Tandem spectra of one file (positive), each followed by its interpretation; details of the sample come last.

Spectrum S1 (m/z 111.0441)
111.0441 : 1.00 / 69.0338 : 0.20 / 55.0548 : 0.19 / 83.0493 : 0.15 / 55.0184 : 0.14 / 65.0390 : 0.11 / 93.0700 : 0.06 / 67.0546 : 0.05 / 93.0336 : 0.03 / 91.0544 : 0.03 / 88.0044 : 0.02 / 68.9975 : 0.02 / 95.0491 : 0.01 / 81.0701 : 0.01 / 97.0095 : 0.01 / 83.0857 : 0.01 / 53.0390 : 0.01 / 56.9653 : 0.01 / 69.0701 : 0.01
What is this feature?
The ion is C6H7O2+. A better scan would help confirm this. Observed at 66 s.
Chance of each structure for C6H6O2 [M+H]+: methyl pent-4-en-2-ynoate, C=CC#CC(=O)OC, p=0.20 | none of these, p=0.80
Assigned peaks: 53.0390 C4H5+ loss of C2H2O2 | 55.0184 C3H3O+ loss of C3H4O | 55.0548 C4H7+ loss of C2O2 | 65.0390 C5H5+ loss of CH2O2 | 67.0546 C5H7+ loss of CO2 | 68.9975 C3HO2+ loss of C3H6 | 69.0338 C4H5O+ loss of C2H2O | 83.0493 C5H7O+ loss of CO | 93.0336 C6H5O+ loss of H2O | 111.0441 precursor

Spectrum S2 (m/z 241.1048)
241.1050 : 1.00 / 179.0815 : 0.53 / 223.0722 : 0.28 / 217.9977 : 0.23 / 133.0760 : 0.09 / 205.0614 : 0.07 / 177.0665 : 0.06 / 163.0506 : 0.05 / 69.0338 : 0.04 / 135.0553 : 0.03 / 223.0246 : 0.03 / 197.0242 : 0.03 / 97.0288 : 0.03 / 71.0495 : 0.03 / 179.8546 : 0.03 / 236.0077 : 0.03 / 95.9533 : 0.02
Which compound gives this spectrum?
Low-mass fragments fit 133.0760 C8H9N2+, 71.0495 C4H7O+, 69.0338 C4H5O+. No confident formula. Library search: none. Observed at 42 s.

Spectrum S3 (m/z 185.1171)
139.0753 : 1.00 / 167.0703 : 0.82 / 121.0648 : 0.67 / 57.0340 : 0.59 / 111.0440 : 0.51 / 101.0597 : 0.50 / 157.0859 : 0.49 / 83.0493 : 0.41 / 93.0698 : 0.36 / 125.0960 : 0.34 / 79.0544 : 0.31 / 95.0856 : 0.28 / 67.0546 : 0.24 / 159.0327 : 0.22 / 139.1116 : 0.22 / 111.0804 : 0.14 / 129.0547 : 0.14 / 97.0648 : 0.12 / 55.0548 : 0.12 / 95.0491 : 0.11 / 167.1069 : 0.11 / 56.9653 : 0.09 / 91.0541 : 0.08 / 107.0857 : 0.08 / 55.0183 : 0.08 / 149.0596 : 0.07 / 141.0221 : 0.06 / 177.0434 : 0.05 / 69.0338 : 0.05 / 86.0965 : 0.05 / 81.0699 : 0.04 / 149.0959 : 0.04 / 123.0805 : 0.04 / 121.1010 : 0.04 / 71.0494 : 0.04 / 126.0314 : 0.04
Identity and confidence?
Likely formula C10H16O3 ([M+H]+, ion C10H17O3+). Observed at 58 s.
Assigned peaks: 55.0183 C3H3O+ | 55.0548 C4H7+ | 57.0340 C3H5O+ | 67.0546 C5H7+ | 69.0338 C4H5O+ | 79.0544 C6H7+ | 81.0699 C6H9+ | 83.0493 C5H7O+ | 91.0541 C7H7+ loss of C3H10O3 | 93.0698 C7H9+ loss of C3H8O3 | 95.0491 C6H7O+ loss of C4H10O2 | 95.0856 C7H11+ loss of C3H6O3 | 97.0648 C6H9O+ loss of C4H8O2 | 101.0597 C5H9O2+ loss of C5H8O | 107.0857 C8H11+ loss of C2H6O3 | 111.0440 C6H7O2+ loss of C4H10O | 111.0804 C7H11O+ loss of C3H6O2 | 121.0648 C8H9O+ loss of C2H8O2 | 123.0805 C8H11O+ loss of C2H6O2 | 125.0960 C8H13O+ loss of C2H4O2 | 129.0547 C6H9O3+ loss of C4H8 | 139.0753 C8H11O2+ loss of C2H6O | 139.1116 C9H15O+ loss of CH2O2 | 149.0959 C10H13O+ loss of 2 H2O | 157.0859 C8H13O3+ loss of C2H4 | 167.1069 C10H15O2+ loss of H2O

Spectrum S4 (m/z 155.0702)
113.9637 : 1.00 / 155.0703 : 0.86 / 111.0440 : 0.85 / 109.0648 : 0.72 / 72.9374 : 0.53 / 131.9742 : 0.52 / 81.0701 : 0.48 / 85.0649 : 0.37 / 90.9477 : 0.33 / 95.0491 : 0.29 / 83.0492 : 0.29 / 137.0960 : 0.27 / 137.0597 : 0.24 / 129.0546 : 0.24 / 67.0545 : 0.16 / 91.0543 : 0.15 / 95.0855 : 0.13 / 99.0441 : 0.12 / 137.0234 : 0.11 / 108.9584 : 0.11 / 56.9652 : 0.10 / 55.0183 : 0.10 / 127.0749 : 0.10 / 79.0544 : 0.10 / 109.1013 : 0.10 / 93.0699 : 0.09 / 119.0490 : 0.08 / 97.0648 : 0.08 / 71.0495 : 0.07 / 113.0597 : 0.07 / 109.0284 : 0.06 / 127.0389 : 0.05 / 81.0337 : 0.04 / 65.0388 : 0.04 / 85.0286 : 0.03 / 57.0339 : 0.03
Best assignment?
The ion is C8H11O3+. Observed at 61 s.
Assigned peaks: 55.0183 C3H3O+ | 65.0388 C5H5+ loss of C3H6O3 | 67.0545 C5H7+ loss of C3H4O3 | 71.0495 C4H7O+ loss of C4H4O2 | 79.0544 C6H7+ loss of C2H4O3 | 81.0337 C5H5O+ loss of C3H6O2 | 81.0701 C6H9+ loss of C2H2O3 | 83.0492 C5H7O+ loss of C3H4O2 | 85.0649 C5H9O+ loss of C3H2O2 | 91.0543 C7H7+ loss of CH2O2 + H2O | 93.0699 C7H9+ loss of CH2O3 | 95.0491 C6H7O+ loss of C2H4O2 | 97.0648 C6H9O+ loss of C2H2O2 | 99.0441 C5H7O2+ loss of C3H4O | 109.0284 C6H5O2+ loss of C2H6O | 109.0648 C7H9O+ loss of CH2O2 | 111.0440 C6H7O2+ loss of C2H4O | 113.0597 C6H9O2+ loss of C2H2O | 119.0490 C8H7O+ loss of 2 H2O | 127.0389 C6H7O3+ loss of C2H4 | 127.0749 C7H11O2+ loss of CO | 129.0546 C6H9O3+ loss of C2H2 | 137.0597 C8H9O2+ loss of H2O | 155.0703 precursor

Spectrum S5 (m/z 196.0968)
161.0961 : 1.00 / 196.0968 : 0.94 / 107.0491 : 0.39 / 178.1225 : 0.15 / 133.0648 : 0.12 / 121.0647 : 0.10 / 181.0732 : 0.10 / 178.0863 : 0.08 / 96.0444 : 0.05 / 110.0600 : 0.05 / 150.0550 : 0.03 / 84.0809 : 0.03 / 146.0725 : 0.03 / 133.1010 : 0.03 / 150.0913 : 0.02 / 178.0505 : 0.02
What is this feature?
The ion is C10H14NO3+. Observed at 32 s.

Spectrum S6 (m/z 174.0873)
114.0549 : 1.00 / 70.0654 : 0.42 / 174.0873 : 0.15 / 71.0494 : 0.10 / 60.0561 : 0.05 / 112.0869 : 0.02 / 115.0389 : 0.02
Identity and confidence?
Likely formula C6H11N3O3 ([M+H]+, ion C6H12N3O3+). Likely class: Carboxylic acids and derivatives. Observed at 19 s.
Chance of each structure for C6H11N3O3 [M+H]+: 2-oxoarginine, N=C(N)NCCCC(=O)C(=O)O, p=0.61 | none of these, p=0.39
Assigned peaks: 70.0654 C4H8N+ | 71.0494 C4H7O+ | 114.0549 C5H8NO2+ loss of CH4N2O | 174.0873 precursor

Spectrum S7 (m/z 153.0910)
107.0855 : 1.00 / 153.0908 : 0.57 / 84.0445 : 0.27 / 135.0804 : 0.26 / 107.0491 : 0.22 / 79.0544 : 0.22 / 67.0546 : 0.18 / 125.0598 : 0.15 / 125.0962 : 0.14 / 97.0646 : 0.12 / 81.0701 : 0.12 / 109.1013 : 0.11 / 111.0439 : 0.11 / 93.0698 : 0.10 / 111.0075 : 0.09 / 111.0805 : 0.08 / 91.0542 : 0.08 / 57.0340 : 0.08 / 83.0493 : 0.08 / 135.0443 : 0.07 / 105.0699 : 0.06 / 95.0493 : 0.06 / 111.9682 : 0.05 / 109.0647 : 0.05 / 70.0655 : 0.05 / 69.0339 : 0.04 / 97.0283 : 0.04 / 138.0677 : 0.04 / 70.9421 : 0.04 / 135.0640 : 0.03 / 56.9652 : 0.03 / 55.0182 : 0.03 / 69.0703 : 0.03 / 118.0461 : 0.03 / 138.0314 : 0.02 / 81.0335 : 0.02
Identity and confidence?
Likely formula C9H12O2 ([M+H]+, ion C9H13O2+). Observed at 51 s.
Assigned peaks: 57.0340 C3H5O+ loss of C6H8O | 67.0546 C5H7+ loss of C4H6O2 | 69.0339 C4H5O+ loss of C5H8O | 79.0544 C6H7+ loss of C3H6O2 | 81.0701 C6H9+ loss of C3H4O2 | 83.0493 C5H7O+ loss of C4H6O | 91.0542 C7H7+ loss of C2H6O2 | 93.0698 C7H9+ loss of C2H4O2 | 95.0493 C6H7O+ loss of C3H6O | 97.0646 C6H9O+ loss of C3H4O | 105.0699 C8H9+ loss of CH4O2 | 107.0491 C7H7O+ loss of C2H6O | 107.0855 C8H11+ loss of CH2O2 | 109.0647 C7H9O+ loss of C2H4O | 109.1013 C8H13+ loss of CO2 | 111.0439 C6H7O2+ loss of C3H6 | 111.0805 C7H11O+ loss of C2H2O | 125.0598 C7H9O2+ loss of C2H4 | 125.0962 C8H13O+ loss of CO | 135.0804 C9H11O+ loss of H2O | 153.0908 precursor

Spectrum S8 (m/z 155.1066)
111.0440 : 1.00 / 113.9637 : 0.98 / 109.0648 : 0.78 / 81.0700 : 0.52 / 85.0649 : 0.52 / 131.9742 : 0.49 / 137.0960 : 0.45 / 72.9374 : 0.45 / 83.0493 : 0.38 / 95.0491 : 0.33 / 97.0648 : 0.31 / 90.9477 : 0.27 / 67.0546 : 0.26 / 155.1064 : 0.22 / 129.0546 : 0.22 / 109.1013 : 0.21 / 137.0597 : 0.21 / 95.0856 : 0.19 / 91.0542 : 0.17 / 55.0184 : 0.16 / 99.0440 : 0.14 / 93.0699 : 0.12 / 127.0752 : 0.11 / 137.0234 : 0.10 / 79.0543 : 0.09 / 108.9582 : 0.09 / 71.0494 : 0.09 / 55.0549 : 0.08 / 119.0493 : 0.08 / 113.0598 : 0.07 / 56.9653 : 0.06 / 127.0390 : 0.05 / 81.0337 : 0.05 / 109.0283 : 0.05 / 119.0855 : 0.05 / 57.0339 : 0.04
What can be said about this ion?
Likely formula C9H14O2 ([M+H]+, ion C9H15O2+). Observed at 65 s.
Assigned peaks: 55.0184 C3H3O+ | 55.0549 C4H7+ | 57.0339 C3H5O+ loss of C6H10O | 67.0546 C5H7+ loss of C4H8O2 | 71.0494 C4H7O+ loss of C5H8O | 79.0543 C6H7+ loss of C3H8O2 | 81.0337 C5H5O+ loss of C4H10O | 81.0700 C6H9+ loss of C3H6O2 | 83.0493 C5H7O+ loss of C4H8O | 85.0649 C5H9O+ loss of C4H6O | 91.0542 C7H7+ loss of C2H8O2 | 93.0699 C7H9+ loss of C2H6O2 | 95.0491 C6H7O+ loss of C3H8O | 95.0856 C7H11+ loss of C2H4O2 | 97.0648 C6H9O+ loss of C3H6O | 99.0440 C5H7O2+ loss of C4H8 | 109.0648 C7H9O+ loss of C2H6O | 109.1013 C8H13+ loss of CH2O2 | 111.0440 C6H7O2+ loss of C3H8 | 113.0598 C6H9O2+ loss of C3H6 | 119.0855 C9H11+ loss of 2 H2O | 127.0752 C7H11O2+ loss of C2H4 | 137.0960 C9H13O+ loss of H2O | 155.1064 precursor

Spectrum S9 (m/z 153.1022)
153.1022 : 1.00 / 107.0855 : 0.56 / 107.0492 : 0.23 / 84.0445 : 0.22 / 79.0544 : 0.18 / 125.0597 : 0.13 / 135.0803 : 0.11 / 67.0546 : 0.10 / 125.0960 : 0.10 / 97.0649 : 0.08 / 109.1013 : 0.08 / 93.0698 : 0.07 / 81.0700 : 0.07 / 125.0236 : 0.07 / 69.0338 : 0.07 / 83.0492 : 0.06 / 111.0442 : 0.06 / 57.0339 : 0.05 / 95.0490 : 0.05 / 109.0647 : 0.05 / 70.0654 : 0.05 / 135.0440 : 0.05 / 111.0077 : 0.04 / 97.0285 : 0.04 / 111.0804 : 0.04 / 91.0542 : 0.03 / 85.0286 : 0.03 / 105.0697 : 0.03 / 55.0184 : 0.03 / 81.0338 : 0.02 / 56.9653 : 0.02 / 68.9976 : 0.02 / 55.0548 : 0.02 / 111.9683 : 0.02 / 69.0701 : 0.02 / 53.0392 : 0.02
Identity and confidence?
Likely formula C8H12N2O ([M+H]+, ion C8H13N2O+). Observed at 54 s.

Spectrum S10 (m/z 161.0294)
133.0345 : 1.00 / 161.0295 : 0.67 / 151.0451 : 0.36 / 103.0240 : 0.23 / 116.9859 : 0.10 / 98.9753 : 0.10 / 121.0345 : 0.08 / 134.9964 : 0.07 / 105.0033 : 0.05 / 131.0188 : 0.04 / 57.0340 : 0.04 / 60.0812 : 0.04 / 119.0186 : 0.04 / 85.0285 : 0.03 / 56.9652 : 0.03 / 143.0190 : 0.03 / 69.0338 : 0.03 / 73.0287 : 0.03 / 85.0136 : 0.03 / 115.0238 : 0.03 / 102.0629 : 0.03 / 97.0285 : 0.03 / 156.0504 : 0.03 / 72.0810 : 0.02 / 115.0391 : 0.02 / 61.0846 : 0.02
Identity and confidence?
Probably not a sample metabolite as such: magnesium adduct ion, MgC4H9O5+. Observed at 21 s.

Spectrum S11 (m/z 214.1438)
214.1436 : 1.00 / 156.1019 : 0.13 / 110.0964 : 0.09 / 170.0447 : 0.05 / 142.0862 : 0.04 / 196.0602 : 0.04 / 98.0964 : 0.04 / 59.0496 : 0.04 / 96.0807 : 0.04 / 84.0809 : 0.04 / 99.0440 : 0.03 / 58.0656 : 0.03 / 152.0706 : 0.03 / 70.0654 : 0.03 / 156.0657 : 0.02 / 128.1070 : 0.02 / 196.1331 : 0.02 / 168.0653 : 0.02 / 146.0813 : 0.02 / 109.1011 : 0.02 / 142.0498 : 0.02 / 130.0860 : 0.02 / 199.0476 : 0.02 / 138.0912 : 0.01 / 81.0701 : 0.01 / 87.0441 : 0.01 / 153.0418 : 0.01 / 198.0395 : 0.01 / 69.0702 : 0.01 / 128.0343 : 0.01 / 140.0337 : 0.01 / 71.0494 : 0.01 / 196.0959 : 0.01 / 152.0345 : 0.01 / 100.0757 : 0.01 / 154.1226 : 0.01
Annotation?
Tentative composition C11H20NO3+. Observed at 23 s.
Assigned peaks: 58.0656 C3H8N+ | 59.0496 C3H7O+ | 69.0702 C5H9+ | 70.0654 C4H8N+ | 71.0494 C4H7O+ | 81.0701 C6H9+ | 84.0809 C5H10N+ | 87.0441 C4H7O2+ | 96.0807 C6H10N+ | 98.0964 C6H12N+ | 99.0440 C5H7O2+ | 100.0757 C5H10NO+ | 109.1011 C8H13+ | 110.0964 C7H12N+ | 128.0343 C5H6NO3+ loss of C6H14 | 128.1070 C7H14NO+ loss of C4H6O2 | 130.0860 C6H12NO2+ loss of C5H8O | 138.0912 C8H12NO+ loss of C3H8O2 | 142.0498 C6H8NO3+ loss of C5H12 | 142.0862 C7H12NO2+ loss of C4H8O | 146.0813 C6H12NO3+ loss of C5H8 | 152.0706 C8H10NO2+ loss of C3H10O | 154.1226 C9H16NO+ loss of C2H4O2 | 156.0657 C7H10NO3+ loss of C4H10 | 156.1019 C8H14NO2+ loss of C3H6O | 196.1331 C11H18NO2+ loss of H2O | 214.1436 precursor

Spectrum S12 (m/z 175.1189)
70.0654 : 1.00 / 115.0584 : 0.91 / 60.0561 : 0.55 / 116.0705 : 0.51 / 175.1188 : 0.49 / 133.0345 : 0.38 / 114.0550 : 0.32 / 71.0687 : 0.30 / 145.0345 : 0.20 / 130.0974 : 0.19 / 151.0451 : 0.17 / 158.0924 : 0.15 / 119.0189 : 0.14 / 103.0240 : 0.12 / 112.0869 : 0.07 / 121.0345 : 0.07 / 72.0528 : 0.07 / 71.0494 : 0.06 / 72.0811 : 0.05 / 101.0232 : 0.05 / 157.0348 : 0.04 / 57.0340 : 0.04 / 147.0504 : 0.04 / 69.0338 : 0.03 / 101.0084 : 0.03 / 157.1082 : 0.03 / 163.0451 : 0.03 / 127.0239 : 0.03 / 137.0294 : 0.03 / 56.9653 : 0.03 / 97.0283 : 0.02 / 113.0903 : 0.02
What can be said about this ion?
[M+H]+ of C6H14N4O2, probably Arginine, NC(N)=NCCCC(N)C(=O)O. Likely class: Carboxylic acids and derivatives. Observed at 21 s.
Chance of each structure for C6H14N4O2 [M+H]+: Arginine, NC(N)=NCCCC(N)C(=O)O, p=0.81 | none of these, p=0.19
Assigned peaks: 57.0340 C3H5O+ | 70.0654 C4H8N+ | 71.0494 C4H7O+ | 72.0811 C4H10N+ | 112.0869 C5H10N3+ loss of CH5NO2 | 114.0550 C5H8NO2+ loss of CH7N3 | 116.0705 C5H10NO2+ (*CCCC(N)C(=O)O) | 130.0974 C5H12N3O+ loss of CH3NO | 158.0924 C6H12N3O2+ loss of NH3 | 175.1188 precursor

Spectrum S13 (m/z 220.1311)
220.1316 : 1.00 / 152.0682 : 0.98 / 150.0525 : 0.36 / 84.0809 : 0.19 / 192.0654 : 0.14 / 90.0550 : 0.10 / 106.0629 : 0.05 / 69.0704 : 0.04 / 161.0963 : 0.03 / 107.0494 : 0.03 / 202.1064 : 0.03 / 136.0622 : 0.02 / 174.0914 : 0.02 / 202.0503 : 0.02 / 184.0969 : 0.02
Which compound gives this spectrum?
Likely formula C11H19NO2 ([M+Na]+, ion C11H19NNaO2+). Another ion of the same compound would help confirm this. Observed at 39 s.
Assigned peaks: 69.0704 C5H9+ | 84.0809 C5H10N+ | 90.0550 C3H8NO2+ | 106.0629 C5H9NNa+ | 150.0525 C6H9NNaO2+ loss of C5H10 | 152.0682 C6H11NNaO2+ loss of C5H8 | 220.1316 precursor

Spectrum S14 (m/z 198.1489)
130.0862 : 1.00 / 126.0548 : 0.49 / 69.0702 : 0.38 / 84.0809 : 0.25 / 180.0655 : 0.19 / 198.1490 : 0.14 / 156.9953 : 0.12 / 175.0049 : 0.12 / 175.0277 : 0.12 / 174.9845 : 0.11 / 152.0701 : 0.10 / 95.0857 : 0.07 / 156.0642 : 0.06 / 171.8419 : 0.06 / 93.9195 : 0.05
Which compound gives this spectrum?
Likely formula C11H19NO2 ([M+H]+, ion C11H20NO2+). Observed at 59 s.
Chance of each structure for C11H19NO2 [M+H]+: 1-(3-methylbut-2-enyl)piperidine-2-carboxylic acid, CC(C)=CCN1CCCCC1C(=O)O, p=0.21 | CC(C)=CCNC1(C(=O)O)CCCC1 (in silico), p=0.03 | none of these, p=0.76
Assigned peaks: 69.0702 C5H9+ | 84.0809 C5H10N+ | 95.0857 C7H11+ | 126.0548 C6H8NO2+ loss of C5H12 | 130.0862 C6H12NO2+ loss of C5H8 | 198.1490 precursor

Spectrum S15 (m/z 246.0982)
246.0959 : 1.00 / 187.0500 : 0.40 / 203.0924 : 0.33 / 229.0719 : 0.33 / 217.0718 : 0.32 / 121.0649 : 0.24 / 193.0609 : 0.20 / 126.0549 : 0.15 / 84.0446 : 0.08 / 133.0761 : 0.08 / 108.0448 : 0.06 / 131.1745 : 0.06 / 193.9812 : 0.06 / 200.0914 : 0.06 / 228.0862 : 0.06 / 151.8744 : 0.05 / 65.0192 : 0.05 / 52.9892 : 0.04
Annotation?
Neutral losses: NH3 to 229.0719, HNCO to 203.0924. Ranked ion formulas (unconfirmed): C11H12N5O2+, score 0.73. If right, neutral C11H11N5O2, [M+H]+. Assuming C11H12N5O2+: fragments: 229.0719 C11H9N4O2+, 217.0718 C10H9N4O2+, 203.0924 C10H11N4O+, 187.0500 C10H7N2O2+, 133.0761 C8H9N2+, 126.0549 C6H8NO2+, 121.0649 C8H9O+, 108.0448 C6H6NO+, 84.0446 C4H6NO+. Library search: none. Observed at 55 s.

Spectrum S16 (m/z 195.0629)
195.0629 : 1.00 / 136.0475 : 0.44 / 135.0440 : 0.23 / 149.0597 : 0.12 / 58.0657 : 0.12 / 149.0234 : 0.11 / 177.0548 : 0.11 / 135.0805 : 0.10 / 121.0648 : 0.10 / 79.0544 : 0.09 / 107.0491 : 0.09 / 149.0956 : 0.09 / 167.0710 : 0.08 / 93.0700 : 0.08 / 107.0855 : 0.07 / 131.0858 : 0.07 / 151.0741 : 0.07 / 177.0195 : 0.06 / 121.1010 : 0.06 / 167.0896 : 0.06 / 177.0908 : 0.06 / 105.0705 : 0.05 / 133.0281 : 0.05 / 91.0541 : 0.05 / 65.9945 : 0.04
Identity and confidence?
The ion is C8H12NaO4+. Another ion of the same compound would help confirm this. Observed at 59 s.

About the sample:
Source given for the study: environmental samples
Instrument: Q Exactive
Preparation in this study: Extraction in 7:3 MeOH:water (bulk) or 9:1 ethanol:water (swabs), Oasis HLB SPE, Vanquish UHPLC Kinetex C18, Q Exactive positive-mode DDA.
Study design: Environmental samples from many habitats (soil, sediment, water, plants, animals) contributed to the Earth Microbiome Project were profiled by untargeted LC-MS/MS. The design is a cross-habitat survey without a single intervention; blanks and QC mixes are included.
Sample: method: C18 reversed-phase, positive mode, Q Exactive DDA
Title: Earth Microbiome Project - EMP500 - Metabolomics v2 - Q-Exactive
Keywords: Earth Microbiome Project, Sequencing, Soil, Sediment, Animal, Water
